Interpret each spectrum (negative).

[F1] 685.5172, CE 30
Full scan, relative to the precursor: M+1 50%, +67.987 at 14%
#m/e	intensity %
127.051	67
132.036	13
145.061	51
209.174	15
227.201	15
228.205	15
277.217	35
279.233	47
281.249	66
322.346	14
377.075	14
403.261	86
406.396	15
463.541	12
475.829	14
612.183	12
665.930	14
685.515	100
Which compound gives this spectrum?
Ion formula probably C41H69N2O6-. (p = 0.83). Observed at 9.7 min.
Assigned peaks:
127.051 C5H7N2O2-
145.061 C5H9N2O3-
277.217 C18H29O2-
279.233 C18H31O2-
281.249 C18H33O2-
403.261 C23H35N2O4-
685.515 C41H69N2O6- (precursor)

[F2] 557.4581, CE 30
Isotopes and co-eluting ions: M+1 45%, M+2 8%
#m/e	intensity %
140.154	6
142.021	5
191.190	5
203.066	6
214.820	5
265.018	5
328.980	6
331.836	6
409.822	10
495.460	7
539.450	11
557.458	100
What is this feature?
Ion formula probably C36H61O4-. Observed at 9.8 min.

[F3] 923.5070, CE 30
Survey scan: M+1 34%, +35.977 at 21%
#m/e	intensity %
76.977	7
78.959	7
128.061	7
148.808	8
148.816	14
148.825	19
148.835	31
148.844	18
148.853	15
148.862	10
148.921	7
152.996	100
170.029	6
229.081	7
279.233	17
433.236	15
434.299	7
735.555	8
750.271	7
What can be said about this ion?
Likely formula C45H82O15P2 ([M-H]-, ion C45H81O15P2-). Likely class: Glycerophospholipids. (p = 0.77). Observed at 9.8 min.
Assigned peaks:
78.959 O3P-
152.996 C3H6O5P-
279.233 C18H31O2-
433.236 C21H38O7P-

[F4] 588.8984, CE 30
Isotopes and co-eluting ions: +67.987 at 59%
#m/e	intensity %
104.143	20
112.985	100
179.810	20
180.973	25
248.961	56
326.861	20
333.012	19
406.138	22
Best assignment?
Likely inorganic or metal-containing ion. (p = 0.80). Observed at 9.8 min.

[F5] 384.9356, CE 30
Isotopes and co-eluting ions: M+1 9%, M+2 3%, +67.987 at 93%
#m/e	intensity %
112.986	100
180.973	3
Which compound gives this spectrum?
Likely inorganic or metal-containing ion. (p = 0.65). Observed at 9.8 min.

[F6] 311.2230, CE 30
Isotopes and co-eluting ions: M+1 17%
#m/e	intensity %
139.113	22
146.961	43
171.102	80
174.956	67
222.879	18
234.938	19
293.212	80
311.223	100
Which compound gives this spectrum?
Likely formula C18H32O4 ([M-H]-, ion C18H31O4-). A better scan would help confirm this. (p = 0.85). Observed at 9.8 min.
Assigned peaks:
139.113 C9H15O-
171.102 C9H15O3-
293.212 C18H29O3- (H2O lost)
311.223 C18H31O4- (precursor)

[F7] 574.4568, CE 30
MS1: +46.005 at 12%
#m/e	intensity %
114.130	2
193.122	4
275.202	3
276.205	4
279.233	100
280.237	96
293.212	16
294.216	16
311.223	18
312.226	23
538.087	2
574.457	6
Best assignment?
Ion formula C36H61O5-; adduct and structure open. What was isolated is the M+1 isotope of that ion. Observed at 9.8 min.

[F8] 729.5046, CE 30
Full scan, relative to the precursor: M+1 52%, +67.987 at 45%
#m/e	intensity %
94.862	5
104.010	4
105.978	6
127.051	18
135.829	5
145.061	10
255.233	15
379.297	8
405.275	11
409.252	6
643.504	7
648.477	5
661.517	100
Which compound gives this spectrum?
Ion formula probably C40H70N2NaO8-. Another ion of the same compound would help confirm this. (p = 0.70). Observed at 9.8 min.
Assigned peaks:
105.978 CNO5-
127.051 C5H7N2O2-
145.061 C5H9N2O3-
255.233 C16H31O2-
643.504 C37H68N2NaO5- (C3H2O3 lost)

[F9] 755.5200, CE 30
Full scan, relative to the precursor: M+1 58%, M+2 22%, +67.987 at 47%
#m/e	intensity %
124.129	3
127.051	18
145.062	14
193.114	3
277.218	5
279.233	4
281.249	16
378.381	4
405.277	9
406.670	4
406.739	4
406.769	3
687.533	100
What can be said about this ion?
Likely formula C41H72N2O6 ([M-H+HCOONa]-, ion C42H72N2NaO8-). Another ion of the same compound would help confirm this. (p = 0.82). Observed at 9.8 min.
Assigned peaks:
127.051 C5H7N2O2-
145.062 C5H9N2O3-
277.218 C18H29O2-
279.233 C18H31O2-
281.249 C18H33O2-

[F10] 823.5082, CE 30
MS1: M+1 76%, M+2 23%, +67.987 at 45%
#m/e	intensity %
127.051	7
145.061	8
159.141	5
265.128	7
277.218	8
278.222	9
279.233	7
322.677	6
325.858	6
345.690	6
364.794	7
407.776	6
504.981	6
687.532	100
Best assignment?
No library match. No confident formula. Observed at 9.8 min.

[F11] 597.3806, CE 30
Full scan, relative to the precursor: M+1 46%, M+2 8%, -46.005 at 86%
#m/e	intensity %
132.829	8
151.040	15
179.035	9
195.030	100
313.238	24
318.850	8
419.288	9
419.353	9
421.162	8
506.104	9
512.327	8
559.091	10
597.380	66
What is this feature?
Ion formula probably C36H53O7-. Another ion of the same compound would help confirm this. (p = 0.76). Observed at 9.8 min.
Assigned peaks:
151.040 C8H7O3-
179.035 C9H7O4-
195.030 C9H7O5-
313.238 C18H33O4-
419.353 C27H47O3-
597.380 C36H53O7- (precursor)

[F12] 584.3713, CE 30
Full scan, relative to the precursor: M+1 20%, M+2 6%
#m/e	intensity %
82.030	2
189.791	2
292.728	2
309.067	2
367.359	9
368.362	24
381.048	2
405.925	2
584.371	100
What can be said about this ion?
Ion formula probably C32H55O7S-. What was isolated is the M+1 isotope of that ion. Observed at 9.9 min.

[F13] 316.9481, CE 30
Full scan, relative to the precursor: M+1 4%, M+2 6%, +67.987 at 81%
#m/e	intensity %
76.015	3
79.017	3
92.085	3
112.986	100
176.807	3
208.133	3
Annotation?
Likely inorganic or metal-containing ion. (p = 0.65). Observed at 9.8 min.

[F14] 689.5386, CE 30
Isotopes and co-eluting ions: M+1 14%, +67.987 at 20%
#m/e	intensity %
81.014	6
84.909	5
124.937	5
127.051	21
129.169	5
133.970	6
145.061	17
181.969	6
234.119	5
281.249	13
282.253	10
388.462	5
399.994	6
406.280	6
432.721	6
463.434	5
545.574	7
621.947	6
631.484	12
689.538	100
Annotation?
Ion formula probably C41H71N2O6-. What was isolated is the M+2 isotope of that ion. Observed at 9.8 min.

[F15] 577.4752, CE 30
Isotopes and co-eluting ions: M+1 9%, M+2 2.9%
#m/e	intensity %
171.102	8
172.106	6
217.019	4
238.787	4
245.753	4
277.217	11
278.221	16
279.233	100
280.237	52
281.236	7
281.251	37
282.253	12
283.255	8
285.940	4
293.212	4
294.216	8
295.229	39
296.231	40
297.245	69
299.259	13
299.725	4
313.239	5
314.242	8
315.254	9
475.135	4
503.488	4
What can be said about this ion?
Ion formula probably C36H63O5-. What was isolated is the M+2 isotope of that ion. Observed at 9.7 min.

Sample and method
Organism: Helicoverpa armigera
Instrument: Thermo Fusion Tribrid Orbitrap
Preparation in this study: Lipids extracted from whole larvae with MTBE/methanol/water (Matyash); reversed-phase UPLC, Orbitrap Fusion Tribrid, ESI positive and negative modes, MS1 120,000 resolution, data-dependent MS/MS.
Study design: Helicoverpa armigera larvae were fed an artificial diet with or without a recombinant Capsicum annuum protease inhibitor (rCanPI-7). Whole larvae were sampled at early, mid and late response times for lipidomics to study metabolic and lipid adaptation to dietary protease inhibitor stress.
Sample metadata: method: negative mode; medium: artificial diet; treatment: artificial diet with rCanPI-7 protease inhibitor; material: whole larvae; time: mid response (12-24 h)
Study: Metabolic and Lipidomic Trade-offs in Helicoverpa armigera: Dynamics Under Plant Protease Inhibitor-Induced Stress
